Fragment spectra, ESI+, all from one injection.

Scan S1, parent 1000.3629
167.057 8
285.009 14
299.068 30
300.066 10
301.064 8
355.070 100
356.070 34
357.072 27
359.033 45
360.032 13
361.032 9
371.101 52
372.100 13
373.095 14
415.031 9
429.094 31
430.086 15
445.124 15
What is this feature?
Reads as siloxane background ion. This scan alone may not settle the call. (p = 0.90). It comes off at 13.5 min.

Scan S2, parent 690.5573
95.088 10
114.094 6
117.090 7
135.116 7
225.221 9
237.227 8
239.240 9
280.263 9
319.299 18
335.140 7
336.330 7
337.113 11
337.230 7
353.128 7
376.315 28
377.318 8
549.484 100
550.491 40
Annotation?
Candidate ion formulas, none certain: C42H77NO4P+, score 0.10. It comes off at 12.2 min.

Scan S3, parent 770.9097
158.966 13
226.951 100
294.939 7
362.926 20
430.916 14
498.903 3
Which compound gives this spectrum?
Probably not a sample metabolite as such: salt cluster ion, C12H22O20P2Na8K+. (p = 0.59). It comes off at 14.2 min.

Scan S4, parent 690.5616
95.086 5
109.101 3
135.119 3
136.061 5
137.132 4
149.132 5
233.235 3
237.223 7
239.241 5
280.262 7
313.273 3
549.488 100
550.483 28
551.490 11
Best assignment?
Candidate ion formulas, none certain: C42H76NO6+, score 0.14. It comes off at 11.1 min.

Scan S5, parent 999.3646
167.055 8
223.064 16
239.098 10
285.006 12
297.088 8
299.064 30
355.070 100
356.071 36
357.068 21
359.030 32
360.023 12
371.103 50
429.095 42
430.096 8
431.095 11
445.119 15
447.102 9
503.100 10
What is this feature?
Reads as siloxane background ion. (p = 0.95). It comes off at 13.5 min.

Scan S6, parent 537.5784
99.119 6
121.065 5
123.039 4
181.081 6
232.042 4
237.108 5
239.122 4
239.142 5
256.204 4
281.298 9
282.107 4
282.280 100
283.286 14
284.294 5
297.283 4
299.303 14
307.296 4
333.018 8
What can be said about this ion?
Candidate ion formulas, none certain: C35H73N2O+, score 0.09. It comes off at 13.2 min.

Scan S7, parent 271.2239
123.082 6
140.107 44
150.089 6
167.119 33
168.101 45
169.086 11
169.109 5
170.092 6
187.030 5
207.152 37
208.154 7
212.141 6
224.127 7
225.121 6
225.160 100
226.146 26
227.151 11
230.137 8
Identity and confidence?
Tentative composition C14H28N3O2+. The selected precursor is its M+1 isotope peak. (p = 0.50). It comes off at 13.8 min.

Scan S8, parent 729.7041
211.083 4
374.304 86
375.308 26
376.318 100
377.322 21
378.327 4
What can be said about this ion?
Candidate ion formulas, none certain: C44H93N2O5+, score 0.15. It comes off at 12.2 min.

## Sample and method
Source given for the study: Colostethus panamansis
Mass spectrometer: maXis
Setting: ventral skin
Medium: R2A broth
Extract: ethyl acetate
Data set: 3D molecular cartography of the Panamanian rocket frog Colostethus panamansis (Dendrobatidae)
